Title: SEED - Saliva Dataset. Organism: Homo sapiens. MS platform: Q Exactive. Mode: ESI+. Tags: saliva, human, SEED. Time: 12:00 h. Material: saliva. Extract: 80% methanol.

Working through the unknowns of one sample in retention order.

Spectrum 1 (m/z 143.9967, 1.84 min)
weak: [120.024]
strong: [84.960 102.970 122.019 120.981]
Reads as inorganic or metal-containing ion. (p = 0.80)

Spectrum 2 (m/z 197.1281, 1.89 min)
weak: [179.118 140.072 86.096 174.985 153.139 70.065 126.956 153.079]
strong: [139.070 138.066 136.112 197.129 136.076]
Ion formula probably C10H17N2O2+.

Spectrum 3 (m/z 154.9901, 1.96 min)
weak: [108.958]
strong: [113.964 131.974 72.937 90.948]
Reads as inorganic or metal-containing ion. (p = 0.80)

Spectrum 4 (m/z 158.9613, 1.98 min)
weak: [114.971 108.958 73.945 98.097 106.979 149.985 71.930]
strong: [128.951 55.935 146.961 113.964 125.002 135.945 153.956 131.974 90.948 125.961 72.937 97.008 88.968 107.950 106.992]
Reads as inorganic or metal-containing ion. (p = 0.80)

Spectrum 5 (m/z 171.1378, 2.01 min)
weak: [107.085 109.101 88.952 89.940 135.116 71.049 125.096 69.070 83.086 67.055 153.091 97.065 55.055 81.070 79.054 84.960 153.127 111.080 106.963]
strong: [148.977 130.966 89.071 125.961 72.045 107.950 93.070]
The ion is C10H19O2+. Some main peaks are unassigned, so the spectrum may be mixed.

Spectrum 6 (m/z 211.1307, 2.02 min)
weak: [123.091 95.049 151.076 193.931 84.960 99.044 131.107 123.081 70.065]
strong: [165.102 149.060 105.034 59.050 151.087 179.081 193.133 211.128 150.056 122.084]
Ion formula probably C10H20NaO3+. This ion alone may not settle the call.

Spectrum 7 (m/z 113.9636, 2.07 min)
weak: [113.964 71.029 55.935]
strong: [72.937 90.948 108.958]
Likely iron adduct ion: FeC2H4NO+. (p = 0.97)

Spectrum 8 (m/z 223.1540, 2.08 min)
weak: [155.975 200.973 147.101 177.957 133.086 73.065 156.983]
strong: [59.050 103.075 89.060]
Likely formula C10H22O5 ([M+H]+, ion C10H23O5+). (p = 1.00).
Ranked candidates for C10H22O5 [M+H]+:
- Tetraglyme, COCCOCCOCCOCCOC (0.30)
- 3,6,9,12-Tetraoxatetradecan-1-ol, CCOCCOCCOCCOCCO (0.03)
- other (0.67)
Peaks:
- 147.101 = C7H15O3+ loss of C3H8O2
- 133.086 = C6H13O3+ loss of C4H10O2
- 103.075 = C5H11O2+
- 89.060 = C4H9O2+
- 73.065 = C4H9O+
- 59.050 = C3H7O+

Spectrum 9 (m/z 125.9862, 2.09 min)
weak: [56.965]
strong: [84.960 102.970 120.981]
Likely calcium adduct ion: CaC3H4NO2+. (p = 0.65)

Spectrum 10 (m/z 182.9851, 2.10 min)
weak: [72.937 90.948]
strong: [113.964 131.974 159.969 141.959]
Reads as inorganic or metal-containing ion. (p = 0.80)

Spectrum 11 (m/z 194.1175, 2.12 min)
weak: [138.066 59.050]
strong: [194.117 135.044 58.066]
[M]+ of C11H16NO2; best candidate, uncertain: (4-carboxyphenyl)methyl-trimethylazanium, C[N+](C)(C)Cc1ccc(C(=O)O)cc1. (p = 0.55).
Ranked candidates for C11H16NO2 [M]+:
- (4-carboxyphenyl)methyl-trimethylazanium, C[N+](C)(C)Cc1ccc(C(=O)O)cc1 (0.55)
- (3-carboxyphenyl)methyl-trimethylazanium, C[N+](C)(C)Cc1cccc(C(=O)O)c1 (0.06)
- other (0.39)
Peaks:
- 194.117 = precursor
- 135.044 = C8H7O2+ loss of C3H9N
- 59.050 = C3H7O+
- 58.066 = C3H8N+

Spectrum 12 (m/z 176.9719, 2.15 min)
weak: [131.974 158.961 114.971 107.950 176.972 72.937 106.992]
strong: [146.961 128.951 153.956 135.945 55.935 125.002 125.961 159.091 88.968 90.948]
Reads as inorganic or metal-containing ion. (p = 0.80)

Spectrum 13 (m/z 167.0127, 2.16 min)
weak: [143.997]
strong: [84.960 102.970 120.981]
Reads as inorganic or metal-containing ion. (p = 0.80)

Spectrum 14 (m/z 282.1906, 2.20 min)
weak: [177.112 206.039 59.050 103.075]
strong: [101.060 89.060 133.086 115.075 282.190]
[M+NH4]+ of C12H24O6; best candidate, uncertain: 18-Crown-6, C1COCCOCCOCCOCCOCCO1. (p = 0.60).
Ranked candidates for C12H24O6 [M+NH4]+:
- 18-Crown-6, C1COCCOCCOCCOCCOCCO1 (0.60)
- 15-methyl-1,4,7,10,13-pentaoxacyclohexadecan-15-ol, CC1(O)COCCOCCOCCOCCOC1 (0.04)
- CC(=O)CCOCCOCCOCCOCCO (0.03)
- other (0.33)
Peaks:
- 282.190 = precursor
- 177.112 = C8H17O4+
- 133.086 = C6H13O3+
- 115.075 = C6H11O2+
- 103.075 = C5H11O2+
- 101.060 = C5H9O2+
- 89.060 = C4H9O2+
- 59.050 = C3H7O+

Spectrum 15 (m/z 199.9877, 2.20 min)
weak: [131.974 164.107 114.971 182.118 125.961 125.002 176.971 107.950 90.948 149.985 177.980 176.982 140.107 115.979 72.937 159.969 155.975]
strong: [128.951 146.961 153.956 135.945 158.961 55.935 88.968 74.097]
Reads as inorganic or metal-containing ion. (p = 0.80)

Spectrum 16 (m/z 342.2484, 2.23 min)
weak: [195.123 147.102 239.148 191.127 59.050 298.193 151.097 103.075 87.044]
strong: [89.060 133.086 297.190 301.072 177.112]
Likely formula C15H32O7 ([M+NH4]+, ion C15H36NO7+). This scan alone may not settle the call. (p = 0.75).
Peaks:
- 297.190 = C13H29O7+ loss of C2H7N
- 239.148 = C10H23O6+
- 195.123 = C8H19O5+
- 177.112 = C8H17O4+
- 151.097 = C6H15O4+
- 147.102 = C7H15O3+
- 133.086 = C6H13O3+
- 103.075 = C5H11O2+
- 89.060 = C4H9O2+
- 87.044 = C4H7O2+
- 59.050 = C3H7O+
